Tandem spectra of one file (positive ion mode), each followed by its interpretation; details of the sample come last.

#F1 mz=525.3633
101.0601 999 C5H9O2+
59.0498 131 C3H7O+
-> Best ion formula, uncertain: C26H53O10+. Eluted at 7.4 min.

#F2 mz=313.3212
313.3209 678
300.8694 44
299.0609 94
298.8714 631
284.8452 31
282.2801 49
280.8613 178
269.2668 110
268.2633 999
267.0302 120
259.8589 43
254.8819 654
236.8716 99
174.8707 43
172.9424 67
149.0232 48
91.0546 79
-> Likely N-[3-(dimethylamino)propyl]tetradecanamide, CCCCCCCCCCCCCC(=O)NCCCN(C)C or a close isomer (C19H40N2O, [M+H]+). Eluted at 7.7 min.

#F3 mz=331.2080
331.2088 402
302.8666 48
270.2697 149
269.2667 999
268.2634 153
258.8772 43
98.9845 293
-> Best ion formula, uncertain: C15H32NaO6+. This ion alone may not settle the call. Some main peaks are unassigned, so the spectrum may be mixed. Eluted at 7.6 min.

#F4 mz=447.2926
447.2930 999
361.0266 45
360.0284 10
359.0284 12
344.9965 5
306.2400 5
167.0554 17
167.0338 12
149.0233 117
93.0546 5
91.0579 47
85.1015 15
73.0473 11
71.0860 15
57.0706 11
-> Composition C21H44NaO8+; not identified further. This ion alone may not settle the call. Eluted at 7.5 min.

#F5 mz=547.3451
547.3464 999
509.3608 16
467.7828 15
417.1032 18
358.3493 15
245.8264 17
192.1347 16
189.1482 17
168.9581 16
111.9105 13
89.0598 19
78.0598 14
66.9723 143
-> Best ion formula, uncertain: C26H52NaO10+. This ion alone may not settle the call. Eluted at 7.6 min.

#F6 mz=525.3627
101.0601 999 C5H9O2+
59.0498 173 C3H7O+
-> Best ion formula, uncertain: C26H53O10+. Eluted at 8.1 min.
Ranked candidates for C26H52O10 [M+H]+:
CC(=O)OCCCOCCCOCCCOCCCOCCCOCCCOCCCOCCCO (14%)
not listed (86%)

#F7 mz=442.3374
175.1334 64 C9H19O3+
139.0152 59
117.0912 337 C6H13O2+
59.0499 999 C3H7O+
57.0342 78 C3H5O+
-> Likely PPG (7), CC(O)COC(C)COC(C)COC(C)COC(C)COC(C)COC(C)CO (C21H44O8, [M+NH4]+). Likely class: Organooxygen compounds. Eluted at 7.2 min.
Ranked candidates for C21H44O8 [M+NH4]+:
PPG (7), CC(O)COC(C)COC(C)COC(C)COC(C)COC(C)COC(C)CO (83%)
CC(O)COCC(C)OCC(C)OCC(C)OCC(C)OCC(C)OCC(C)O (3%)
not listed (14%)

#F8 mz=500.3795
276.9489 85
175.1331 62 C9H19O3+
117.0913 300 C6H13O2+
67.0119 139
59.0499 999 C3H7O+
57.0343 82 C3H5O+
-> Likely PPG (8), CC(O)COC(C)COC(C)COC(C)COC(C)COC(C)COC(C)COC(C)CO (C24H50O9, [M+NH4]+). Likely class: Organooxygen compounds. Eluted at 7.8 min.
Ranked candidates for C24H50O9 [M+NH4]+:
PPG (8), CC(O)COC(C)COC(C)COC(C)COC(C)COC(C)COC(C)COC(C)CO (70%)
CC(O)COC(C)COC(C)COC(C)COCC(C)OCC(C)OCC(C)OCC(C)O (6%)
not listed (24%)

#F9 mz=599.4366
117.0914 221 C6H13O2+
101.0601 260 C5H9O2+
59.0499 999 C3H7O+
57.0343 33
-> [M+H]+ of C30H62O11; a weak lead is CC(O)COC(C)COC(C)COC(C)COC(C)COCC(C)OCC(C)OCC(C)OCC(C)OCC(C)O or something close to it. Likely class: Organooxygen compounds. Eluted at 7.9 min.
Ranked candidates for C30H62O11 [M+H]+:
PPG (10), CC(O)COC(C)COC(C)COC(C)COC(C)COC(C)COC(C)COC(C)COC(C)COC(C)CO (30%)
CC(O)COC(C)COC(C)COC(C)COC(C)COCC(C)OCC(C)OCC(C)OCC(C)OCC(C)O (13%)
not listed (57%)

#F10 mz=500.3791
276.9500 101
274.9532 35
117.0911 341 C6H13O2+
59.0499 999 C3H7O+
57.0342 82 C3H5O+
-> Likely PPG (8), CC(O)COC(C)COC(C)COC(C)COC(C)COC(C)COC(C)COC(C)CO (C24H50O9, [M+NH4]+). Likely class: Organooxygen compounds. Eluted at 7.3 min.
Ranked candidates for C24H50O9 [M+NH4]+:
PPG (8), CC(O)COC(C)COC(C)COC(C)COC(C)COC(C)COC(C)COC(C)CO (71%)
CC(O)COC(C)COC(C)COC(C)COCC(C)OCC(C)OCC(C)OCC(C)O (6%)
not listed (23%)

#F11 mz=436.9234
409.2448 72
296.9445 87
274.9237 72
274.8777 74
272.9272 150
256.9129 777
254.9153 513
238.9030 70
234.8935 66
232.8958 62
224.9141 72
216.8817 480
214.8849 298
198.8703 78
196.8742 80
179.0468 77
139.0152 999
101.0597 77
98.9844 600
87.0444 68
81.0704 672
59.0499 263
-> Reads as inorganic or metal-containing ion. Eluted at 8.0 min.

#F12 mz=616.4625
117.0913 285 C6H13O2+
59.0499 999 C3H7O+
57.0343 86 C3H5O+
-> [M+NH4]+ of C30H62O11; best candidate, uncertain: PPG (10), CC(O)COC(C)COC(C)COC(C)COC(C)COC(C)COC(C)COC(C)COC(C)COC(C)CO. Likely class: Organooxygen compounds. Eluted at 8.2 min.
Ranked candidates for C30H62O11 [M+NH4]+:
PPG (10), CC(O)COC(C)COC(C)COC(C)COC(C)COC(C)COC(C)COC(C)COC(C)COC(C)CO (58%)
CC(O)COC(C)COC(C)COC(C)COC(C)COCC(C)OCC(C)OCC(C)OCC(C)OCC(C)O (6%)
not listed (36%)

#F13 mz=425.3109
425.3143 33 C21H45O8+ precursor
266.2479 37
117.0912 206 C6H13O2+
101.0600 190 C5H9O2+
67.0656 52
59.0499 999 C3H7O+
57.0343 94 C3H5O+
-> Likely PPG (7), CC(O)COC(C)COC(C)COC(C)COC(C)COC(C)COC(C)CO (C21H44O8, [M+H]+). Likely class: Organooxygen compounds. Eluted at 7.6 min.
Ranked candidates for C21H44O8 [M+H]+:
PPG (7), CC(O)COC(C)COC(C)COC(C)COC(C)COC(C)COC(C)CO (72%)
not listed (28%)

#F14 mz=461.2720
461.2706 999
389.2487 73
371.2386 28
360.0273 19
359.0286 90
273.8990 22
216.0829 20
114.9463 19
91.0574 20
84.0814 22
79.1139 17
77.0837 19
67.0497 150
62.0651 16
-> Reads as siloxane background ion. This scan alone may not settle the call. Eluted at 7.7 min.

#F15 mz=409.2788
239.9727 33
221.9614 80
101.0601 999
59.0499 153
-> By mass alone: 101.0601 C5H9O2+. Candidate ion formulas, none certain: C20H41O8+ 0.21. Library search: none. Eluted at 8.0 min.

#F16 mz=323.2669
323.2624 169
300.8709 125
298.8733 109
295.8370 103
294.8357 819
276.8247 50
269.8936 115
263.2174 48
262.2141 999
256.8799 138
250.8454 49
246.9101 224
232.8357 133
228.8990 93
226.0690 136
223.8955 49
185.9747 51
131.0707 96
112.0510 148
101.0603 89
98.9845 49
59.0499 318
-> Best ion formula, uncertain: C17H36N2NaO2+. Some main peaks are unassigned, so the spectrum may be mixed. Eluted at 7.6 min.

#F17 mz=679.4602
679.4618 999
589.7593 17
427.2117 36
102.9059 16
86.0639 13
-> Composition C33H68NaO12+; not identified further. This ion alone may not settle the call. Eluted at 7.8 min.

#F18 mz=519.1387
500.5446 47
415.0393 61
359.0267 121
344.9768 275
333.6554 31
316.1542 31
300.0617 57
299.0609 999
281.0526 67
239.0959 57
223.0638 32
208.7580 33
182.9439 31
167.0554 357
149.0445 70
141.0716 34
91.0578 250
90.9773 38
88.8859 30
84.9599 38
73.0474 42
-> Reads as siloxane background ion. Eluted at 8.1 min.

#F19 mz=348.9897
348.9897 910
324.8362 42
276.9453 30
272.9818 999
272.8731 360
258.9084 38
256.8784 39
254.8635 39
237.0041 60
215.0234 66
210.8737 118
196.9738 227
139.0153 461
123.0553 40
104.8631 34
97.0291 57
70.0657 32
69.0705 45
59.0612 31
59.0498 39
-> Composition C9H18Cl3NaO4P+; not identified further. This scan alone may not settle the call. Eluted at 8.2 min.

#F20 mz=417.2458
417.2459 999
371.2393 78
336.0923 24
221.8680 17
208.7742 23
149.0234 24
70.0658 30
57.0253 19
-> By mass alone: 149.0234 C8H5O3+, 70.0658 C4H8N+. No confident formula. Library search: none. Eluted at 7.3 min.

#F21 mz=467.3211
264.9953 43
101.0601 999 C5H9O2+
66.9925 175
59.0499 154 C3H7O+
-> Best ion formula, uncertain: C23H47O9+. Eluted at 7.1 min.
Ranked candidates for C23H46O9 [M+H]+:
CC(=O)OC(C)COC(C)COC(C)COC(C)COC(C)COC(C)COC(C)CO (in silico) (11%)
not listed (89%)

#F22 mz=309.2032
309.2035 599 C16H30NaO4+ precursor
294.8361 67
277.2133 32
263.0477 30
221.1510 38
181.0858 53
117.0913 145 C6H13O2+ (C10H17NaO2 lost)
76.0221 42
59.0499 999 C3H7O+
57.0343 80 C3H5O+
-> [M+Na]+ of C16H30O4; best candidate, uncertain: 2,2,4-Trimethyl-1,3-pentadienol diisobutyrate, CC(C)C(=O)OCC(C)(C)C(OC(=O)C(C)C)C(C)C. Eluted at 8.2 min.
Ranked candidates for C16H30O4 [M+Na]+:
2,2,4-Trimethyl-1,3-pentadienol diisobutyrate, CC(C)C(=O)OCC(C)(C)C(OC(=O)C(C)C)C(C)C (51%)
not listed (49%)

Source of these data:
Species: Bathymodiolus brooksi
Mass spectrometer: Q Exactive
Preparation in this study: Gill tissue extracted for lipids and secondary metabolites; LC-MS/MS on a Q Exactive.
Run details: material: gill tissue
Project: Bathymodiolus comp
Repository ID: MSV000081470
